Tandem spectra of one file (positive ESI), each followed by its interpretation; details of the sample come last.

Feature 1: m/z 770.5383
- 125.0963 (100) = C8H13O+
- 149.0961 (78) = C10H13O+
- 107.0859 (75) = C8H11+
- 657.4356 (57) = C39H61O8+ loss of C3H15NO3
- 153.0911 (51) = C9H13O2+
- 123.0806 (46) = C8H11O+
- 167.1067 (33) = C10H15O2+
- 461.3274 (29) = C28H45O5+
- 135.0806 (24) = C9H11O+
- 639.4264 (24) = C39H59O7+ loss of C3H17NO4
- 171.1018 (23) = C9H15O3+
- 675.4443 (23)
- 95.0859 (23) = C7H11+
- 93.0705 (21) = C7H9+
- 109.0650 (20) = C7H9O+
- 109.1013 (19) = C8H13+
- 81.0704 (18) = C6H9+
- 265.1789 (17)
- 121.1017 (17) = C9H13+
- 449.2894 (17) = C26H41O6+
- 119.0859 (17) = C9H11+
- 247.1698 (15) = C16H23O2+
- 111.0808 (14) = C7H11O+
- 177.1272 (13) = C12H17O+
- 137.0964 (13) = C9H13O+
- 133.1018 (12) = C10H13+
- 331.2279 (12) = C21H31O3+
- 97.0658 (11) = C6H9O+
Call: Ion C42H76NO11+, likely [M+NH4]+ of C42H72O11; structure open. Observed at 928 s.

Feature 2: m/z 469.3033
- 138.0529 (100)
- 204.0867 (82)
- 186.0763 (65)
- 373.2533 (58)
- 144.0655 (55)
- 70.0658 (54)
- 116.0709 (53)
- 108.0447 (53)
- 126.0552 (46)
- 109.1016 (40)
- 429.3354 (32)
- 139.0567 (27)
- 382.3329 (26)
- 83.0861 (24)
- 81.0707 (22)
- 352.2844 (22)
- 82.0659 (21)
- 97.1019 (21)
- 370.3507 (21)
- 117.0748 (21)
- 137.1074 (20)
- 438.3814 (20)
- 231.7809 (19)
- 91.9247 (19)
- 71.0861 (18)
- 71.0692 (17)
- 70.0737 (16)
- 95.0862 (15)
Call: By mass alone: 144.0655 C6H10NO3+, 137.1074 C8H13N2+, 126.0552 C6H8NO2+, 116.0709 C5H10NO2+, 109.1016 C8H13+, 108.0447 C6H6NO+, 83.0861 C6H11+, 71.0861 C5H11+. Observed at 898 s.

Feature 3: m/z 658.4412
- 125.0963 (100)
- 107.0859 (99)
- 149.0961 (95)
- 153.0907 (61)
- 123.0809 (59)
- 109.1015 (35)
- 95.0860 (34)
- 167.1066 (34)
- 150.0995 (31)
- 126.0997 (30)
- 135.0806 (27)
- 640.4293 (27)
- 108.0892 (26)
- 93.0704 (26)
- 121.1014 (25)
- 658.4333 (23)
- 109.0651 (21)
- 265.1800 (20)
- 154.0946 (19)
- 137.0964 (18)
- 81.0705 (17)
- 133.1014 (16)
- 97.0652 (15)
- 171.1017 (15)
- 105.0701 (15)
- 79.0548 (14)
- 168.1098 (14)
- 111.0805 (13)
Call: Ion formula probably C39H61O8+. What was isolated is the M+1 isotope of that ion. Observed at 920 s.

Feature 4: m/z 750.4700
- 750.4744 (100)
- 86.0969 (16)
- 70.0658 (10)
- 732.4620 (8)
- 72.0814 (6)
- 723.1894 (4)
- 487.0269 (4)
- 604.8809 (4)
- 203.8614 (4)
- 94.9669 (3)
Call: Neutral losses: H2O to 732.4620. By mass alone: 86.0969 C5H12N+. Observed at 932 s.

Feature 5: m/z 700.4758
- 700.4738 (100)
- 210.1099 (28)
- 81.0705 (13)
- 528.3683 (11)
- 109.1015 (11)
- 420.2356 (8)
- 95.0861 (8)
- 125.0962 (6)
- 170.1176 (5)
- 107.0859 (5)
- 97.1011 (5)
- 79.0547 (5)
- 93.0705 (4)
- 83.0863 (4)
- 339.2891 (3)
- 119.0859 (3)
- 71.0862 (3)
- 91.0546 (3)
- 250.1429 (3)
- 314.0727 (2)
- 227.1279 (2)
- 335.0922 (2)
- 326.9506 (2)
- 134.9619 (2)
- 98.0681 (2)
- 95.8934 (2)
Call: By mass alone: 170.1176 C9H16NO2+, 125.0962 C8H13O+, 119.0859 C9H11+, 109.1015 C8H13+, 107.0859 C8H11+, 97.1011 C7H13+, 95.0861 C7H11+, 91.0546 C7H7+, 81.0705 C6H9+, 79.0547 C6H7+. Ranked ion formulas (unconfirmed): C39H67NNaO8+ (85% of fragment height). Observed at 893 s.

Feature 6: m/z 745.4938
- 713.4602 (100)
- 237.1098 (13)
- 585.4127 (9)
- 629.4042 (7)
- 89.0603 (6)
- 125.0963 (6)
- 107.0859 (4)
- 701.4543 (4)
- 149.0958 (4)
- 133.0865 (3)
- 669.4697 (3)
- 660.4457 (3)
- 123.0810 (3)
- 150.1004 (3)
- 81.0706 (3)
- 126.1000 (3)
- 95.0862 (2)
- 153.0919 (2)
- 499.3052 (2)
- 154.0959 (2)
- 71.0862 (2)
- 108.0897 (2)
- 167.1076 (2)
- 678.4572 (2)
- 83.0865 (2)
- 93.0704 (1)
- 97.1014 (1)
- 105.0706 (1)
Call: By mass alone: 125.0963 C8H13O+, 89.0603 C4H9O2+. Observed at 914 s.

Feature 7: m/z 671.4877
- 671.4854 (100) = precursor
- 107.0859 (12) = C8H11+
- 185.1172 (12) = C10H17O3+
- 149.0962 (9) = C10H13O+
- 335.2198 (9)
- 125.0964 (8) = C8H13O+
- 153.0909 (7) = C9H13O2+
- 109.1014 (5) = C8H13+
- 123.0807 (4) = C8H11O+
- 135.0808 (4) = C9H11O+
- 95.0861 (3) = C7H11+
- 391.2480 (3) = C23H35O5+
- 81.0706 (3) = C6H9+
- 93.0705 (3) = C7H9+
- 99.0812 (2) = C6H11O+
- 83.0861 (2) = C6H11+
- 121.1008 (2) = C9H13+
- 109.0655 (2) = C7H9O+
- 105.0705 (2) = C8H9+
- 167.1076 (2) = C10H15O2+
- 185.1322 (2) = C14H17+
- 79.0548 (1) = C6H7+
- 91.0547 (1) = C7H7+
- 135.1170 (1) = C10H15+
- 111.0809 (1) = C7H11O+
- 314.9992 (1)
- 133.1016 (1) = C10H13+
- 163.1121 (1) = C11H15O+
Call: Ion formula probably C41H67O7+. Observed at 908 s.

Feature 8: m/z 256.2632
- 256.2633 (100) = precursor
- 84.0813 (12) = C5H10N+ loss of C11H24O
- 83.0862 (8) = C6H11+ loss of C10H23NO
- 70.0658 (8) = C4H8N+ loss of C12H26O
- 71.0862 (5) = C5H11+ loss of C11H23NO
- 210.0945 (4)
- 228.1053 (3)
- 97.1013 (3) = C7H13+ loss of C9H21NO
- 95.0859 (3) = C7H11+ loss of C9H23NO
- 81.0706 (2) = C6H9+ loss of C10H25NO
- 238.2536 (2) = C16H32N+ loss of H2O
- 109.1009 (2) = C8H13+ loss of C8H21NO
- 112.0229 (2)
- 111.1172 (2) = C8H15+ loss of C8H19NO
- 182.0993 (2)
- 79.0547 (1) = C6H7+ loss of C10H27NO
Call: Ion C16H34NO+, likely [M+H]+ of C16H33NO; structure open. Observed at 904 s.
Candidates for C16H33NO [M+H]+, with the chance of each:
CCCCCCCCCCCCCC=CCNO (in silico) (0.10)
other (0.90)

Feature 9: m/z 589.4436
- 589.4442 (100) = precursor
- 571.4329 (14) = C34H60NaO5+ loss of H2O
- 389.2296 (12) = C21H34NaO5+
- 335.2204 (1) = C18H32NaO4+
Call: Ion formula probably C34H62NaO6+. Observed at 897 s.

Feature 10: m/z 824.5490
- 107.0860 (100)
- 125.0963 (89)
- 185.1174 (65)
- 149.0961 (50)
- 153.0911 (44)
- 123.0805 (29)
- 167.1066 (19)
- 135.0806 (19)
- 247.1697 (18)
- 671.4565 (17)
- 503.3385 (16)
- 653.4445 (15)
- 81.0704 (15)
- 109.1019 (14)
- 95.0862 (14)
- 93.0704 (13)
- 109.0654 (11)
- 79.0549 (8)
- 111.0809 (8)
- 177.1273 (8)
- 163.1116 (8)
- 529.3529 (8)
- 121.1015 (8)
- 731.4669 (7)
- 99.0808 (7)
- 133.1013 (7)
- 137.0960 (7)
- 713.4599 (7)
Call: By mass alone: 163.1116 C11H15O+, 149.0961 C10H13O+, 137.0960 C9H13O+, 135.0806 C9H11O+, 133.1013 C10H13+, 125.0963 C8H13O+, 123.0805 C8H11O+, 121.1015 C9H13+, 111.0809 C7H11O+, 109.0654 C7H9O+, 107.0860 C8H11+, 99.0808 C6H11O+, 93.0704 C7H9+, 81.0704 C6H9+. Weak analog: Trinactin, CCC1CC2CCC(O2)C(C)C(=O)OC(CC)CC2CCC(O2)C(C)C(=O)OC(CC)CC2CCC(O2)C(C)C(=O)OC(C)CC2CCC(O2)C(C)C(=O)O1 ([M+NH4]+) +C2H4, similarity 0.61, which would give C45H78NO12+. Observed at 909 s.

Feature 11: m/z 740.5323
- 109.1016 (100) = C8H13+
- 153.0910 (74) = C9H13O2+
- 263.1641 (65) = C16H23O3+
- 107.0859 (60) = C8H11+
- 139.0754 (53) = C8H11O2+
- 123.0807 (46) = C8H11O+
- 125.0963 (44) = C8H13O+
- 659.4515 (43) = C39H63O8+ loss of C2H11NO2
- 127.1119 (36) = C8H15O+
- 95.0860 (36) = C7H11+
- 111.0808 (34) = C7H11O+
- 165.0911 (33) = C10H13O2+
- 133.1012 (31) = C10H13+
- 641.4409 (30) = C39H61O7+ loss of C2H13NO3
- 171.1018 (29) = C9H15O3+
- 655.4194 (28)
- 135.0806 (27) = C9H11O+
- 137.0962 (24) = C9H13O+
- 93.0704 (23) = C7H9+
- 673.4319 (22)
- 141.0910 (20) = C8H13O2+
- 121.1014 (20) = C9H13+
- 149.0961 (20) = C10H13O+
- 119.0857 (19) = C9H11+
- 81.0705 (19) = C6H9+
- 109.0651 (18) = C7H9O+
- 151.1118 (18) = C10H15O+
- 159.1170 (16) = C12H15+
Call: Ion C41H74NO10+, likely [M+NH4]+ of C41H70O10; structure open. This scan alone may not settle the call. Observed at 913 s.

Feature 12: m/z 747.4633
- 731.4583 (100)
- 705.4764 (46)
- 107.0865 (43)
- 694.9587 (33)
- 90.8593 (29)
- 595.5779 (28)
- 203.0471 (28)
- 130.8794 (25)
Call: Ion formula probably C40H68NaO11+. This ion alone may not settle the call. Much of the strong signal is not assigned to this ion. Observed at 912 s.

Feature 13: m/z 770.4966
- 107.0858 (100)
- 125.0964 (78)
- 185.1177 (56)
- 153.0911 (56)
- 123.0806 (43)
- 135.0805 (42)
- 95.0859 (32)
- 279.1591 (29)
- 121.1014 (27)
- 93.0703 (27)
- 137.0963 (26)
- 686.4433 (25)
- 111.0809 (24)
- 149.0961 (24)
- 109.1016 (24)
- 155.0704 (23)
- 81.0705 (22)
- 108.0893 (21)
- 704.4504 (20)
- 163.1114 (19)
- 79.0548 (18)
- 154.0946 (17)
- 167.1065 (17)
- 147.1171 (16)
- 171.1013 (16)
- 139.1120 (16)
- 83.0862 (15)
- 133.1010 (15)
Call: By mass alone: 171.1013 C9H15O3+, 155.0704 C8H11O3+, 149.0961 C10H13O+, 147.1171 C11H15+, 139.1120 C9H15O+, 137.0963 C9H13O+, 135.0805 C9H11O+, 133.1010 C10H13+, 125.0964 C8H13O+, 123.0806 C8H11O+, 121.1014 C9H13+, 111.0809 C7H11O+, 109.1016 C8H13+, 107.0858 C8H11+, 95.0859 C7H11+, 93.0703 C7H9+, 79.0548 C6H7+. Observed at 895 s.

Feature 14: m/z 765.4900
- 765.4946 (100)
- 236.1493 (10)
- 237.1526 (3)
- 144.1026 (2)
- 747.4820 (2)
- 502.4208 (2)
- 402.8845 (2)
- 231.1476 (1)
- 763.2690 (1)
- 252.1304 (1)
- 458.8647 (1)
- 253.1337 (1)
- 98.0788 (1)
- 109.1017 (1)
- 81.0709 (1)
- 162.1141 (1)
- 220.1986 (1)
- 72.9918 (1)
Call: Neutral losses: H2O to 747.4820. By mass alone: 144.1026 C7H14NO2+, 109.1017 C8H13+, 72.9918 C2HO3+. Observed at 883 s.

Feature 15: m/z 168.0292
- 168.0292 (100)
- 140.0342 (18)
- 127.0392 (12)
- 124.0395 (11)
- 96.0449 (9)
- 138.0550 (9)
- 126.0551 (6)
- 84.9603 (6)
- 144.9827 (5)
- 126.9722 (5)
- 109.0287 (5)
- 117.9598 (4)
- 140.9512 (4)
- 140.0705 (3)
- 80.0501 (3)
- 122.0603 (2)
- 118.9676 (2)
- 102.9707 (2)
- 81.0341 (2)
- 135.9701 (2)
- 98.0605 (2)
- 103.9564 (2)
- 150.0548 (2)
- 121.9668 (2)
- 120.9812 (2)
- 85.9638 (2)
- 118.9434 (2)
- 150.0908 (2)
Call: Ion C7H6NO4+, likely [M+H]+ of C7H5NO4; structure open. Observed at 936 s.

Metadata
Species: Streptomyces clavuligerus
Study design: Streptomyces clavuligerus wild type and strains overexpressing frr, rpsL or rpsL variants (K88E, L90K, R94G) were grown on solid media and extracted with methanol or ethyl acetate. Untargeted LC-MS/MS and molecular networking were used to find specialized metabolites, including ones from silent gene clusters.
Strain: ATCC 27064
Project: Streptomyces clavuligerus Lab
Accession: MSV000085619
